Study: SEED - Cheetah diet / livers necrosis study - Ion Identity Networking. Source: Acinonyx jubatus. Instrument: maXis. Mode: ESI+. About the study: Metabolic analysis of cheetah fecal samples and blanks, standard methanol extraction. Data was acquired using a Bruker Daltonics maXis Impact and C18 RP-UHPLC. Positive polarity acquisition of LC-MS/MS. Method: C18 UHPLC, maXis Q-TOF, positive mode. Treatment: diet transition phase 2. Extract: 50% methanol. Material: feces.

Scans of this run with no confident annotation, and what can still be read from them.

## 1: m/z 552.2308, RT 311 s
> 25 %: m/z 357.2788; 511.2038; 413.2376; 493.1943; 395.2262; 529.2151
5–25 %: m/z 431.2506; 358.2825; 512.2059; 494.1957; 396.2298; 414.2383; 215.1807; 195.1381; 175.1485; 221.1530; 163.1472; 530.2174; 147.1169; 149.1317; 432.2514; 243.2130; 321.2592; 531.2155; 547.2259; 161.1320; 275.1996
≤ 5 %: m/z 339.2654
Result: Fragments with one fitting formula: 161.1320 C12H17+, 147.1169 C11H15+.

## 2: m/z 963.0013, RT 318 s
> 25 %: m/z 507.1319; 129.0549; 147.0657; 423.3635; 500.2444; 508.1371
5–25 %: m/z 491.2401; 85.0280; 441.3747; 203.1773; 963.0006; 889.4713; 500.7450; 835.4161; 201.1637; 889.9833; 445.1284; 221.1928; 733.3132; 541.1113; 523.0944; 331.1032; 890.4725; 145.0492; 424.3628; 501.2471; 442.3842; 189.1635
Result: Fragments with one fitting formula: 129.0549 C6H9O3+, 85.0280 C4H5O2+.

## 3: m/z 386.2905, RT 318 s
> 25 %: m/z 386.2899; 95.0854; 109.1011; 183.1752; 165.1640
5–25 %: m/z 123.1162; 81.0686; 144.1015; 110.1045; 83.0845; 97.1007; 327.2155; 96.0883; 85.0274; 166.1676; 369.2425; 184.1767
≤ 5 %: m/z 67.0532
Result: C21H40NO5+; most likely C21H39NO5 as [M+H]+. No structure assigned. (p = 0.84).
Fragment ions: m/z 85.0274 C4H5O2+; m/z 95.0854 C7H11+; m/z 97.1007 C7H13+; m/z 109.1011 C8H13+; m/z 123.1162 C9H15+; m/z 144.1015 C7H14NO2+; m/z 165.1640 C12H21+; m/z 183.1752 C12H23O+; m/z 327.2155 C18H31O5+; m/z 386.2899 precursor

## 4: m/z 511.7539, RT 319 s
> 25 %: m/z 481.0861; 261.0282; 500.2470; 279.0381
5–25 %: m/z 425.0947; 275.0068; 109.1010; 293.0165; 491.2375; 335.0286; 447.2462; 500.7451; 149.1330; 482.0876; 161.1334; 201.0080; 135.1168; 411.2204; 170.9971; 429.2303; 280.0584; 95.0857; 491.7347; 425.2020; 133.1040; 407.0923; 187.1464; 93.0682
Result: Fragments with one fitting formula: 149.1330 C11H17+, 135.1168 C10H15+, 109.1010 C8H13+, 95.0857 C7H11+.

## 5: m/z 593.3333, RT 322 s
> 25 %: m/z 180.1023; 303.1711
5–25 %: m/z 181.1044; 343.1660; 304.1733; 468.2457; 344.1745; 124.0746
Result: Tentatively Urobilinogen, CCC1=C(C)C(Cc2[nH]c(Cc3[nH]c(CC4NC(=O)C(C)=C4CC)c(C)c3CCC(=O)O)c(CCC(=O)O)c2C)NC1=O (C33H44N4O6, [M+H]+). Likely class: Tetrapyrroles and derivatives. (p = 0.69).
Fragment ions: m/z 180.1023 C10H14NO2+; m/z 303.1711 C17H23N2O3+; m/z 343.1660 C19H23N2O4+; m/z 344.1745 C22H22N3O+
Candidates for C33H44N4O6 [M+H]+, with the chance of each: Urobilinogen, CCC1=C(C)C(Cc2[nH]c(Cc3[nH]c(CC4NC(=O)C(C)=C4CC)c(C)c3CCC(=O)O)c(CCC(=O)O)c2C)NC1=O 0.69; CCC1=C(C)C(Cc2[nH]c(Cc3[nH]c(CC4NC(=O)C(CC)=C4C)c(C)c3CCC(=O)O)c(CCC(=O)O)c2C)NC1=O 0.06; other 0.25

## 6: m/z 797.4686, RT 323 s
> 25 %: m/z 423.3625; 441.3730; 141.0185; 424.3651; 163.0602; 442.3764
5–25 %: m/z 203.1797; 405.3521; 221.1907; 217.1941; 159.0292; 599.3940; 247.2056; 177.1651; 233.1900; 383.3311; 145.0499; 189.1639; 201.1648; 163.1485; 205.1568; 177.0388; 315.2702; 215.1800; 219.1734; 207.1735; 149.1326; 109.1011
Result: [M+H]+ of C42H68O14; a weak lead is Soyasaponin III, CC1(C)CC(O)C2(C)CCC3(C)C(=CCC4C5(C)CCC(OC6OC(C(=O)O)C(O)C(O)C6OC6OC(CO)C(O)C(O)C6O)C(C)(CO)C5CCC43C)C2C1 or something close to it. Likely class: Prenol lipids. (p = 0.69).
Fragment ions: m/z 109.1011 C8H13+; m/z 141.0185 C6H5O4+; m/z 145.0499 C6H9O4+; m/z 149.1326 C11H17+; m/z 159.0292 C6H7O5+; m/z 163.0602 C6H11O5+; m/z 163.1485 C12H19+; m/z 177.0388 C6H9O6+; m/z 189.1639 C14H21+; m/z 201.1648 C15H21+; m/z 203.1797 C15H23+; m/z 207.1735 C14H23O+; m/z 215.1800 C16H23+; m/z 219.1734 C15H23O+; m/z 221.1907 C15H25O+; m/z 233.1900 C16H25O+; m/z 247.2056 C17H27O+; m/z 383.3311 C27H43O+; m/z 405.3521 C30H45+; m/z 423.3625 C30H47O+; m/z 441.3730 C30H49O2+; m/z 599.3940 C36H55O7+
Candidates for C42H68O14 [M+H]+, with the chance of each: Soyasaponin III, CC1(C)CC(O)C2(C)CCC3(C)C(=CCC4C5(C)CCC(OC6OC(C(=O)O)C(O)C(O)C6OC6OC(CO)C(O)C(O)C6O)C(C)(CO)C5CCC43C)C2C1 0.69; CC1(C)CC2C3=CCC4C5(C)CCC(OC6OC(C(=O)O)C(O)C(O)C6OC6OC(CO)C(O)C(O)C6O)C(C)(CO)C5CCC4(C)C3(C)CCC2(C)CC1O 0.07; other 0.24

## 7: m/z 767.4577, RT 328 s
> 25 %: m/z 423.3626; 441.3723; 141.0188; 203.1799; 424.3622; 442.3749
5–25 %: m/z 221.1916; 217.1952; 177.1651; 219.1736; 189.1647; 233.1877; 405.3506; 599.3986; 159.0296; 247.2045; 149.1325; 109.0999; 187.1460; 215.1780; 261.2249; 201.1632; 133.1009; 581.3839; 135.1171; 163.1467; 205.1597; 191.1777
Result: Likely Soyasaponin IV, CC1(C)CC(O)C2(C)CCC3(C)C(=CCC4C5(C)CCC(OC6OC(C(=O)O)C(O)C(O)C6OC6OCC(O)C(O)C6O)C(C)(CO)C5CCC43C)C2C1 or a close isomer (C41H66O13, [M+H]+). (p = 0.84).
Fragment ions: m/z 133.1009 C10H13+; m/z 135.1171 C10H15+; m/z 141.0188 C6H5O4+; m/z 149.1325 C11H17+; m/z 159.0296 C6H7O5+; m/z 189.1647 C14H21+; m/z 201.1632 C15H21+; m/z 203.1799 C15H23+; m/z 205.1597 C14H21O+; m/z 217.1952 C16H25+; m/z 219.1736 C15H23O+; m/z 405.3506 C30H45+; m/z 423.3626 C30H47O+; m/z 441.3723 C30H49O2+; m/z 599.3986 C29H59O12+
Candidates for C41H66O13 [M+H]+, with the chance of each: Soyasaponin IV, CC1(C)CC(O)C2(C)CCC3(C)C(=CCC4C5(C)CCC(OC6OC(C(=O)O)C(O)C(O)C6OC6OCC(O)C(O)C6O)C(C)(CO)C5CCC43C)C2C1 0.31; CC1(C)CC(O)C2(C)CCC3(C)C(=CCC4C5(C)CCC(OC6OC(C(=O)O)C(O)C(O)C6OC6OC(CO)C(O)C6O)C(C)(CO)C5CCC43C)C2C1 0.05; other 0.64

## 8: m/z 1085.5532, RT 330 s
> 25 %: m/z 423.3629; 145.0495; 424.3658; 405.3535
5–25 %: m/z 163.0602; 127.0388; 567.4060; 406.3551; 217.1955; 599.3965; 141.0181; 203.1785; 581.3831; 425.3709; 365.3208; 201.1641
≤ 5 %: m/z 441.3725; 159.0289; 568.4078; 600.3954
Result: Likely CC1=C(O)C(=O)CC(OC2CC(C)(C)CC3C4=CCC5C6(C)CCC(OC7OC(C(=O)O)C(O)C(O)C7OC7OC(CO)C(O)C(O)C7OC7OC(CO)C(O)C(O)C7O)C(C)(CO)C6CCC5(C)C4(C)CCC23C)O1 or a close isomer (C54H84O22, [M+H]+). Likely class: Prenol lipids. (p = 0.70).
Fragment ions: m/z 127.0388 C6H7O3+; m/z 141.0181 C6H5O4+; m/z 145.0495 C6H9O4+; m/z 159.0289 C6H7O5+; m/z 163.0602 C6H11O5+; m/z 201.1641 C15H21+; m/z 203.1785 C15H23+; m/z 217.1955 C16H25+; m/z 365.3208 C27H41+; m/z 423.3629 C30H47O+; m/z 441.3725 C30H49O2+; m/z 599.3965 C36H55O7+
Candidates for C54H84O22 [M+H]+, with the chance of each: CC1=C(O)C(=O)CC(OC2CC(C)(C)CC3C4=CCC5C6(C)CCC(OC7OC(C(=O)O)C(O)C(O)C7OC7OC(CO)C(O)C(O)C7OC7OC(CO)C(O)C(O)C7O)C(C)(CO)C6CCC5(C)C4(C)CCC23C)O1 0.70; CC1=C(O)C(=O)CC(OC23CCC(C)(C)CC2C2=CCC4C5(C)CCC(OC6OC(C(=O)O)C(O)C(O)C6OC6OC(CO)C(O)C(O)C6OC6OC(CO)C(O)C(O)C6O)C(C)(CO)C5CCC4(C)C2(C)CC3C)O1 0.07; other 0.23

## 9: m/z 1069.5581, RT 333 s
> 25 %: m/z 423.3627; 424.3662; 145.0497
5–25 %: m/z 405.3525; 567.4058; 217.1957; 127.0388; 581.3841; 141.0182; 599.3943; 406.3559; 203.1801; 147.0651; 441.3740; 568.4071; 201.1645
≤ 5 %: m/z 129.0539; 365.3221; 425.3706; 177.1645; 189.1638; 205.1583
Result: Likely Soyasaponin bg, CC1=C(O)C(=O)CC(OC2CC(C)(C)CC3C4=CCC5C6(C)CCC(OC7OC(C(=O)O)C(O)C(O)C7OC7OC(CO)C(O)C(O)C7OC7OC(C)C(O)C(O)C7O)C(C)(CO)C6CCC5(C)C4(C)CCC23C)O1 or a close isomer (C54H84O21, [M+H]+). (p = 0.72).
Fragment ions: m/z 127.0388 C6H7O3+; m/z 129.0539 C6H9O3+; m/z 141.0182 C6H5O4+; m/z 145.0497 C6H9O4+; m/z 147.0651 C6H11O4+; m/z 177.1645 C13H21+; m/z 189.1638 C14H21+; m/z 201.1645 C15H21+; m/z 203.1801 C15H23+; m/z 205.1583 C14H21O+; m/z 217.1957 C16H25+; m/z 405.3525 C30H45+; m/z 423.3627 C30H47O+; m/z 441.3740 C30H49O2+; m/z 599.3943 C36H55O7+
Candidates for C54H84O21 [M+H]+, with the chance of each: Soyasaponin bg, CC1=C(O)C(=O)CC(OC2CC(C)(C)CC3C4=CCC5C6(C)CCC(OC7OC(C(=O)O)C(O)C(O)C7OC7OC(CO)C(O)C(O)C7OC7OC(C)C(O)C(O)C7O)C(C)(CO)C6CCC5(C)C4(C)CCC23C)O1 0.72; other 0.28

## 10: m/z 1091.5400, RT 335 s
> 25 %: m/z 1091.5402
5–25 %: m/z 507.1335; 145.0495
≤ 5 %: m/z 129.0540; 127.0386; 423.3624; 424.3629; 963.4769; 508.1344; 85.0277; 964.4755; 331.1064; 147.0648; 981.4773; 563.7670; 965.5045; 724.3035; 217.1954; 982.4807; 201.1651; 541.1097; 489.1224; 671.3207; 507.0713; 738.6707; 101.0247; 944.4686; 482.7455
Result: Likely Soyasaponin bg, CC1=C(O)C(=O)CC(OC2CC(C)(C)CC3C4=CCC5C6(C)CCC(OC7OC(C(=O)O)C(O)C(O)C7OC7OC(CO)C(O)C(O)C7OC7OC(C)C(O)C(O)C7O)C(C)(CO)C6CCC5(C)C4(C)CCC23C)O1 or a close isomer (C54H84O21, [M+Na]+). Likely class: Prenol lipids. (p = 0.77).
Fragment ions: m/z 85.0277 C4H5O2+; m/z 127.0386 C6H7O3+; m/z 129.0540 C6H9O3+; m/z 145.0495 C6H9O4+; m/z 147.0648 C6H11O4+; m/z 217.1954 C16H25+; m/z 423.3624 C30H47O+; m/z 507.0713 C29H15O9+; m/z 1091.5402 precursor
Candidates for C54H84O21 [M+Na]+, with the chance of each: Soyasaponin bg, CC1=C(O)C(=O)CC(OC2CC(C)(C)CC3C4=CCC5C6(C)CCC(OC7OC(C(=O)O)C(O)C(O)C7OC7OC(CO)C(O)C(O)C7OC7OC(C)C(O)C(O)C7O)C(C)(CO)C6CCC5(C)C4(C)CCC23C)O1 0.77; other 0.23

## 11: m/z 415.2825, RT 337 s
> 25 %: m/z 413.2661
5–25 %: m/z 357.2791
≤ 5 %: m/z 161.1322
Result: Ion formula C24H40NaO4+; adduct and structure open. May be an in-source fragment.

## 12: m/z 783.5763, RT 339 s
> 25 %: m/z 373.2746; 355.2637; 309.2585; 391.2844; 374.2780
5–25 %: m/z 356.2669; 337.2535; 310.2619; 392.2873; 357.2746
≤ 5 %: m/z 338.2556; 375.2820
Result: [M+H]+ of C48H78O8; a weak lead is CC(CCC(=O)O)C1CCC2C3C(O)CC4CC(OC(=O)CCC(C)C5CCC6C7C(O)CC8CC(O)CCC8(C)C7CC(O)C56C)CCC4(C)C3CCC12C or something close to it. This scan alone may not settle the call. (p = 0.50).
Fragment ions: m/z 309.2585 C23H33+; m/z 337.2535 C24H33O+; m/z 355.2637 C24H35O2+; m/z 373.2746 C24H37O3+; m/z 391.2844 C24H39O4+
Candidates for C48H78O8 [M+H]+, with the chance of each: CC(CCC(=O)O)C1CCC2C3C(O)CC4CC(OC(=O)CCC(C)C5CCC6C7C(O)CC8CC(O)CCC8(C)C7CC(O)C56C)CCC4(C)C3CCC12C 0.27; CC(CCC(=O)OC1CCC2(C)C(C1)CC(O)C1C2CC(O)C2(C)C(C(C)CCC(=O)O)CCC12)C1CCC2C3CCC4CC(O)CCC4(C)C3CC(O)C12C 0.07; CC(CCC(=O)OC1CCC2(C)C(C1)CC(O)C1C2CC(O)C2(C)C(C(C)CCC(=O)O)CCC12)C1CCC2C3C(O)CC4CC(O)CCC4(C)C3CCC12C 0.05; other 0.61

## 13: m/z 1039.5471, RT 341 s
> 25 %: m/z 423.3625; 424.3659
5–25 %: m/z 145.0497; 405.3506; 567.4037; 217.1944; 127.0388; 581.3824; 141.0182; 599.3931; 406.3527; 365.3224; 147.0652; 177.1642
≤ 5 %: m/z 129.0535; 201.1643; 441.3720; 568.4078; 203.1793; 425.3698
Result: Likely 3-Rha(1-2)Ara(1-2)GluA-22-DDMP Soyasaponenol B (NMR), CC1=C(O)C(=O)CC(OC2CC(C)(C)CC3C4=CCC5C6(C)CCC(OC7OC(C(=O)O)C(O)C(O)C7OC7OCC(O)C(O)C7OC7OC(C)C(O)C(O)C7O)C(C)(CO)C6CCC5(C)C4(C)CCC23C)O1 or a close isomer (C53H82O20, [M+H]+). Likely class: Organooxygen compounds. (p = 0.80).
Fragment ions: m/z 127.0388 C6H7O3+; m/z 141.0182 C6H5O4+; m/z 145.0497 C6H9O4+; m/z 147.0652 C6H11O4+; m/z 177.1642 C13H21+; m/z 201.1643 C15H21+; m/z 203.1793 C15H23+; m/z 217.1944 C16H25+; m/z 405.3506 C30H45+; m/z 423.3625 C30H47O+; m/z 441.3720 C30H49O2+; m/z 581.3824 C36H53O6+; m/z 599.3931 C36H55O7+
Candidates for C53H82O20 [M+H]+, with the chance of each: 3-Rha(1-2)Ara(1-2)GluA-22-DDMP Soyasaponenol B (NMR), CC1=C(O)C(=O)CC(OC2CC(C)(C)CC3C4=CCC5C6(C)CCC(OC7OC(C(=O)O)C(O)C(O)C7OC7OCC(O)C(O)C7OC7OC(C)C(O)C(O)C7O)C(C)(CO)C6CCC5(C)C4(C)CCC23C)O1 0.80; other 0.20

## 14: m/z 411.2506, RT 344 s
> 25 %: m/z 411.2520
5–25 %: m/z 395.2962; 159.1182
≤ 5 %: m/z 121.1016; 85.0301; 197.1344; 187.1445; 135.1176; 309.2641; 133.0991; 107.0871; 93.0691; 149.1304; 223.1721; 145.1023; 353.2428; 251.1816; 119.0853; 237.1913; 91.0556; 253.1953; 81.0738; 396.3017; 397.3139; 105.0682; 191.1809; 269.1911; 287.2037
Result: C24H36NaO4+; most likely C24H36O4 as [M+Na]+. No structure assigned.

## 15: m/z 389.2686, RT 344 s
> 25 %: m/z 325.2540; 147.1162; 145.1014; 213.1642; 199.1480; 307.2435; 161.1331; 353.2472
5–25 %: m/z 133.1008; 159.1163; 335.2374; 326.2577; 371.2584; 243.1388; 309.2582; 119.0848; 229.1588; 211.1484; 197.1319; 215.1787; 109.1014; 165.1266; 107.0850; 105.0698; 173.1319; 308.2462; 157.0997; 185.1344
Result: Ion formula C24H37O4+; adduct and structure open. Likely class: Steroids and steroid derivatives. (p = 1.00).
Fragment ions: m/z 105.0698 C8H9+; m/z 107.0850 C8H11+; m/z 109.1014 C8H13+; m/z 119.0848 C9H11+; m/z 133.1008 C10H13+; m/z 145.1014 C11H13+; m/z 147.1162 C11H15+; m/z 159.1163 C12H15+; m/z 161.1331 C12H17+; m/z 165.1266 C11H17O+; m/z 173.1319 C13H17+; m/z 197.1319 C15H17+; m/z 199.1480 C15H19+; m/z 211.1484 C16H19+; m/z 213.1642 C16H21+; m/z 215.1787 C16H23+; m/z 229.1588 C16H21O+; m/z 243.1388 C16H19O2+; m/z 309.2582 C23H33+; m/z 335.2374 C24H31O+; m/z 353.2472 C24H33O2+; m/z 371.2584 C24H35O3+

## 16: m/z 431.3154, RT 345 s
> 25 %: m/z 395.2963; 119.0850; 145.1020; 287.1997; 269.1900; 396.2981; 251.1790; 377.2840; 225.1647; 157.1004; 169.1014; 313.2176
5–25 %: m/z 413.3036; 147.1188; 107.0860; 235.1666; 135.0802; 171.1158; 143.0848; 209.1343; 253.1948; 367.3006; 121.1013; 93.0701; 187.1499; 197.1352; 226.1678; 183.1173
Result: Ion formula C27H43O4+; adduct and structure open. Likely class: Steroids and steroid derivatives. (p = 1.00).
Fragment ions: m/z 93.0701 C7H9+; m/z 107.0860 C8H11+; m/z 119.0850 C9H11+; m/z 121.1013 C9H13+; m/z 135.0802 C9H11O+; m/z 143.0848 C11H11+; m/z 145.1020 C11H13+; m/z 157.1004 C12H13+; m/z 169.1014 C13H13+; m/z 183.1173 C14H15+; m/z 225.1647 C17H21+; m/z 253.1948 C19H25+; m/z 269.1900 C19H25O+; m/z 287.1997 C19H27O2+; m/z 367.3006 C26H39O+; m/z 377.2840 C27H37O+; m/z 413.3036 C27H41O3+
Candidates, with the chance of each: CC(CCCC(C)C1CCC2C3C(O)CC4CC(O)C(O)CC4(C)C3CC(O)C12C)C(=O)O as [M+H-2H2O]+ 0.13; CC1=C(CCC(C)CO)OC2CC3C4CCC5CC(O)CCC5(C)C4CC(=O)C3(C)C12 as [M+H]+ 0.05; other 0.82

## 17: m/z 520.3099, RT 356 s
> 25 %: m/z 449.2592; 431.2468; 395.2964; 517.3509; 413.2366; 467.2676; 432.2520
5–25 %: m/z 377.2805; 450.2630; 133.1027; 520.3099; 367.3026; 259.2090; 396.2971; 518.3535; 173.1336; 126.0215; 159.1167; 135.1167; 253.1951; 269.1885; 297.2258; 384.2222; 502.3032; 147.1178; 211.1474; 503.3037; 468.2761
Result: Fragments with one fitting formula: 159.1167 C12H15+, 135.1167 C10H15+.

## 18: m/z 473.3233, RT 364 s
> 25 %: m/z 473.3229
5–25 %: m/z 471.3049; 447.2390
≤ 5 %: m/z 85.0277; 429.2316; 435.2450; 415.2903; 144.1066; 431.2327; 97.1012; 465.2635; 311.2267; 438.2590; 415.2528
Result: Ion formula probably C27H46NaO5+. This scan alone may not settle the call.

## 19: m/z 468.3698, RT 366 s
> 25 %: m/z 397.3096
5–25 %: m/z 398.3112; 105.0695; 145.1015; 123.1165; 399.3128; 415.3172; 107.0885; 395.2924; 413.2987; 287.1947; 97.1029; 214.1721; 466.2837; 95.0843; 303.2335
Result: Likely trihydroxycholestanoic acid, CC(CCCC(C)C1CCC2C3C(O)CC4CC(O)CCC4(C)C3CC(O)C12C)C(=O)O or a close isomer (C27H46O5, [M+NH4]+). Likely class: Steroids and steroid derivatives. (p = 0.78).
Fragment ions: m/z 105.0695 C8H9+; m/z 123.1165 C9H15+; m/z 145.1015 C11H13+; m/z 397.3096 C27H41O2+
Candidates for C27H46O5 [M+NH4]+, with the chance of each: trihydroxycholestanoic acid, CC(CCCC(C)C1CCC2C3C(O)CC4CC(O)CCC4(C)C3CC(O)C12C)C(=O)O 0.10; CCCC1C(O)C2C(CC(O)C3(C)C(C(C)CCC(=O)O)CCC23)C2(C)CCC(O)CC12 0.06; 1beta,3alpha,7alpha-trihydroxy-5beta-cholestan-26-oic acid, CC(CCCC(C)C1CCC2C3C(O)CC4CC(O)CC(O)C4(C)C3CCC12C)C(=O)O 0.06; CC(CCCC(C)C1CC(O)C2C3C(O)CC4CC(O)CCC4(C)C3CCC12C)C(=O)O 0.05; other 0.73
